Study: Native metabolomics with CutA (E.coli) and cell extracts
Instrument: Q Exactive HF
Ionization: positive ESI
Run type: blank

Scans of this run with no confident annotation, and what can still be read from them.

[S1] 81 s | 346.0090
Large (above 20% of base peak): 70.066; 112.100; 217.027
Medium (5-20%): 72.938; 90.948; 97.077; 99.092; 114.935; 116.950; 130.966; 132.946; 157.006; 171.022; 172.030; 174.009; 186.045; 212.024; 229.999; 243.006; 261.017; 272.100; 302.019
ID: Mass differences fit CO2 to 302.019. By mass alone: 99.092 C5H11N2+, 97.077 C5H9N2+, 70.066 C4H8N+. Possible markers: 70.066 (proline immonium).

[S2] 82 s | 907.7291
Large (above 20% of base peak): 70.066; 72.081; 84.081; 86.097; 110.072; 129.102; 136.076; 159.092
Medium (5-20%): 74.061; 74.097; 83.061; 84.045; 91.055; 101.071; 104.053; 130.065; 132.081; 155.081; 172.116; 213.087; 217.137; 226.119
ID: By mass alone: 110.072 C5H8N3+, 86.097 C5H12N+, 84.081 C5H10N+, 72.081 C4H10N+, 70.066 C4H8N+. Possible markers: 110.072 (histidine immonium), 86.097 (leucine or isoleucine immonium), 84.081 (lysine or pipecolate immonium).

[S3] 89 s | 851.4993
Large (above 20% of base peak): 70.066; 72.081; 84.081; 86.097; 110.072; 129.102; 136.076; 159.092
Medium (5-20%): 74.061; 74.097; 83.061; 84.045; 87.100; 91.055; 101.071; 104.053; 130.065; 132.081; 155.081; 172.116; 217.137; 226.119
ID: By mass alone: 110.072 C5H8N3+, 86.097 C5H12N+, 84.081 C5H10N+, 72.081 C4H10N+, 70.066 C4H8N+. Possible markers: 110.072 (histidine immonium), 86.097 (leucine or isoleucine immonium), 84.081 (lysine or pipecolate immonium).

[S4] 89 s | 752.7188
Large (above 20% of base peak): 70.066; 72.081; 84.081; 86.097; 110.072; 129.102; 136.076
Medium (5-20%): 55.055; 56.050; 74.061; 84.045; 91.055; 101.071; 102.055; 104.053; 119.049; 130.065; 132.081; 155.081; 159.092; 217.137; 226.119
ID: By mass alone: 110.072 C5H8N3+, 86.097 C5H12N+, 84.081 C5H10N+, 72.081 C4H10N+, 70.066 C4H8N+. Possible markers: 110.072 (histidine immonium), 86.097 (leucine or isoleucine immonium), 84.081 (lysine or pipecolate immonium).

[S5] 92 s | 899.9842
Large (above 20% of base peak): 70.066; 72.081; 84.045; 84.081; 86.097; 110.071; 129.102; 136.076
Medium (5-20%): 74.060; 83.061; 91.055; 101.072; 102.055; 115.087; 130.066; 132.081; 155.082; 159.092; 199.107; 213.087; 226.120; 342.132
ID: By mass alone: 110.071 C5H8N3+, 86.097 C5H12N+, 84.081 C5H10N+, 72.081 C4H10N+, 70.066 C4H8N+. Possible markers: 110.071 (histidine immonium), 86.097 (leucine or isoleucine immonium), 84.081 (lysine or pipecolate immonium).

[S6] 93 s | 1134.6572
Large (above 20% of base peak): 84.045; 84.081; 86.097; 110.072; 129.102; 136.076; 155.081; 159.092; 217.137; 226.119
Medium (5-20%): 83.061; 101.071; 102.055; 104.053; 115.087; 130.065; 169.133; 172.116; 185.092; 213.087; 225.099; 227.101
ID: By mass alone: 110.072 C5H8N3+, 101.071 C4H9N2O+, 86.097 C5H12N+, 84.081 C5H10N+, 84.045 C4H6NO+. Possible markers: 110.072 (histidine immonium), 86.097 (leucine or isoleucine immonium), 84.081 (lysine or pipecolate immonium).

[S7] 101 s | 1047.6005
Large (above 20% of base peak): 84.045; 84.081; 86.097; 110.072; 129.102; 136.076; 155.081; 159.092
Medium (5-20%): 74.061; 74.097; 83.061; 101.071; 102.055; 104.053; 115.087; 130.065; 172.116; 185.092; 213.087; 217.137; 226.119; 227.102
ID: By mass alone: 110.072 C5H8N3+, 101.071 C4H9N2O+, 86.097 C5H12N+, 84.081 C5H10N+, 84.045 C4H6NO+. Possible markers: 110.072 (histidine immonium), 86.097 (leucine or isoleucine immonium), 84.081 (lysine or pipecolate immonium).

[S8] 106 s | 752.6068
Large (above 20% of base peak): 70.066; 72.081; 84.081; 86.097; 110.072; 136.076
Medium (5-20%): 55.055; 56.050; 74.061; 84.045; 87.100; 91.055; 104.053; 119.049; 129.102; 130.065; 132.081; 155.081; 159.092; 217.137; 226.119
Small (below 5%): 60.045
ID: By mass alone: 110.072 C5H8N3+, 86.097 C5H12N+, 84.081 C5H10N+, 72.081 C4H10N+, 70.066 C4H8N+. Possible markers: 110.072 (histidine immonium), 86.097 (leucine or isoleucine immonium), 84.081 (lysine or pipecolate immonium).

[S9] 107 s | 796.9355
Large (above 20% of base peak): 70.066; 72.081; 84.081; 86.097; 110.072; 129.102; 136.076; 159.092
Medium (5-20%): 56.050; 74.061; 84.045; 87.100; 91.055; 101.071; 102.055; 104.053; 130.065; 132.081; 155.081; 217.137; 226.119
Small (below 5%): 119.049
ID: By mass alone: 110.072 C5H8N3+, 86.097 C5H12N+, 84.081 C5H10N+, 72.081 C4H10N+, 70.066 C4H8N+. Possible markers: 110.072 (histidine immonium), 86.097 (leucine or isoleucine immonium), 84.081 (lysine or pipecolate immonium).

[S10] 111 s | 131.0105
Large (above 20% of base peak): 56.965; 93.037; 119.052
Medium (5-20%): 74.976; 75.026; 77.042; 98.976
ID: Tentative composition C3H8KO3+. Another ion of the same compound would help confirm this. Much of the strong signal is not assigned to this ion.

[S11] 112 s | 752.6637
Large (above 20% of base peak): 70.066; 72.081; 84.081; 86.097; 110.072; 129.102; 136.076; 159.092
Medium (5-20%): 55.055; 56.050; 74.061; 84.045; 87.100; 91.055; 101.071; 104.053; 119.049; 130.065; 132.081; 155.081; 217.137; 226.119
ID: By mass alone: 110.072 C5H8N3+, 86.097 C5H12N+, 84.081 C5H10N+, 72.081 C4H10N+, 70.066 C4H8N+. Possible markers: 110.072 (histidine immonium), 86.097 (leucine or isoleucine immonium), 84.081 (lysine or pipecolate immonium).

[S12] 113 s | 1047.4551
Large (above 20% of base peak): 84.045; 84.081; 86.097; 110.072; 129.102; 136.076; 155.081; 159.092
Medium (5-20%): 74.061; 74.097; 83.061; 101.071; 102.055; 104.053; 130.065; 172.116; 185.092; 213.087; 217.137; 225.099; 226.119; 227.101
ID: By mass alone: 110.072 C5H8N3+, 101.071 C4H9N2O+, 86.097 C5H12N+, 84.081 C5H10N+, 84.045 C4H6NO+. Possible markers: 110.072 (histidine immonium), 86.097 (leucine or isoleucine immonium), 84.081 (lysine or pipecolate immonium).

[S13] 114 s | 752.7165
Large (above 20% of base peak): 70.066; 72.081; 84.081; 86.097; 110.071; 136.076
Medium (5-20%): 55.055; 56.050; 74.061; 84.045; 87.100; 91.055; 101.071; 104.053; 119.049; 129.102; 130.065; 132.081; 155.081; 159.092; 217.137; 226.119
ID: By mass alone: 110.071 C5H8N3+, 86.097 C5H12N+, 84.081 C5H10N+, 72.081 C4H10N+, 70.066 C4H8N+. Possible markers: 110.071 (histidine immonium), 86.097 (leucine or isoleucine immonium), 84.081 (lysine or pipecolate immonium).

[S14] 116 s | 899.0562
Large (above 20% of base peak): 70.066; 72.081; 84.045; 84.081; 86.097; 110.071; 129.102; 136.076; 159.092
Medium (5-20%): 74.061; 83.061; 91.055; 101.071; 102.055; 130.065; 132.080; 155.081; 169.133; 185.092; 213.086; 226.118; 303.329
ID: By mass alone: 110.071 C5H8N3+, 86.097 C5H12N+, 84.081 C5H10N+, 72.081 C4H10N+, 70.066 C4H8N+. Possible markers: 110.071 (histidine immonium), 86.097 (leucine or isoleucine immonium), 84.081 (lysine or pipecolate immonium).

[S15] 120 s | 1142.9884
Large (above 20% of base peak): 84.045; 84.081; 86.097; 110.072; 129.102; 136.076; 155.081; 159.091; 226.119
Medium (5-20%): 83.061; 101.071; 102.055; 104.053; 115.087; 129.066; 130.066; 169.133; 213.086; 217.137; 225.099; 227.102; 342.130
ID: By mass alone: 110.072 C5H8N3+, 101.071 C4H9N2O+, 86.097 C5H12N+, 84.081 C5H10N+, 84.045 C4H6NO+. Possible markers: 110.072 (histidine immonium), 86.097 (leucine or isoleucine immonium), 84.081 (lysine or pipecolate immonium).

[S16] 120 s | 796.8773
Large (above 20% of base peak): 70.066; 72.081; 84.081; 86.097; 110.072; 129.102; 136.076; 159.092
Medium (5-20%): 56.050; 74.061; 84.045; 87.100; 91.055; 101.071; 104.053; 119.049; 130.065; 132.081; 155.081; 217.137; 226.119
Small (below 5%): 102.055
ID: By mass alone: 110.072 C5H8N3+, 86.097 C5H12N+, 84.081 C5H10N+, 72.081 C4H10N+, 70.066 C4H8N+. Possible markers: 110.072 (histidine immonium), 86.097 (leucine or isoleucine immonium), 84.081 (lysine or pipecolate immonium).

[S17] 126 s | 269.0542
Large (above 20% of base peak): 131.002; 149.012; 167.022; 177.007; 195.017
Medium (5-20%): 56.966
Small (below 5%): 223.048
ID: Reads as metal adduct ion.

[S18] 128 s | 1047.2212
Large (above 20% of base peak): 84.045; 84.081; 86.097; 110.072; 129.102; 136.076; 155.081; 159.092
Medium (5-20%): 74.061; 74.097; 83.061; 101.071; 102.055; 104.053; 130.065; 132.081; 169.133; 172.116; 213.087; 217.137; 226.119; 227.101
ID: By mass alone: 110.072 C5H8N3+, 101.071 C4H9N2O+, 86.097 C5H12N+, 84.081 C5H10N+, 84.045 C4H6NO+. Possible markers: 110.072 (histidine immonium), 86.097 (leucine or isoleucine immonium), 84.081 (lysine or pipecolate immonium).

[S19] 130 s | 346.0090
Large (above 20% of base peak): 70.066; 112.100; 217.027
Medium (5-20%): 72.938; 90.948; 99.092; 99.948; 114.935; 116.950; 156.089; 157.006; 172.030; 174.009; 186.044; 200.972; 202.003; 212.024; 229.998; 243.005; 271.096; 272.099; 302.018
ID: By mass alone: 99.092 C5H11N2+, 70.066 C4H8N+. Possible markers: 70.066 (proline immonium).

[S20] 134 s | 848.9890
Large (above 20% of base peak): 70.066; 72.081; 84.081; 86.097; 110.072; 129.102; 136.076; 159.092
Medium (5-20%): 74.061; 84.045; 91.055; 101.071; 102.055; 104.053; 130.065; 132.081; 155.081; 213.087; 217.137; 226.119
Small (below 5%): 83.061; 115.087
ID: By mass alone: 110.072 C5H8N3+, 86.097 C5H12N+, 84.081 C5H10N+, 72.081 C4H10N+, 70.066 C4H8N+. Possible markers: 110.072 (histidine immonium), 86.097 (leucine or isoleucine immonium), 84.081 (lysine or pipecolate immonium).

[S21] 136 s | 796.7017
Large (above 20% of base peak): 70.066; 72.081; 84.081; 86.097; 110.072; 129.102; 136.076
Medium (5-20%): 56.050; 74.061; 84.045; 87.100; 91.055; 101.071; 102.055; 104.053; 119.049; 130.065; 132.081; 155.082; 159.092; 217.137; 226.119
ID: By mass alone: 110.072 C5H8N3+, 86.097 C5H12N+, 84.081 C5H10N+, 72.081 C4H10N+, 70.066 C4H8N+. Possible markers: 110.072 (histidine immonium), 86.097 (leucine or isoleucine immonium), 84.081 (lysine or pipecolate immonium).

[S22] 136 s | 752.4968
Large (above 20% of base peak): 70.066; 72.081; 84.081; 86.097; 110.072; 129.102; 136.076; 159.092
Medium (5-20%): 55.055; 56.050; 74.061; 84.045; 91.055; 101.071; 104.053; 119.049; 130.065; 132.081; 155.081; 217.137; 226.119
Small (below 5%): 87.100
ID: By mass alone: 110.072 C5H8N3+, 86.097 C5H12N+, 84.081 C5H10N+, 72.081 C4H10N+, 70.066 C4H8N+. Possible markers: 110.072 (histidine immonium), 86.097 (leucine or isoleucine immonium), 84.081 (lysine or pipecolate immonium).
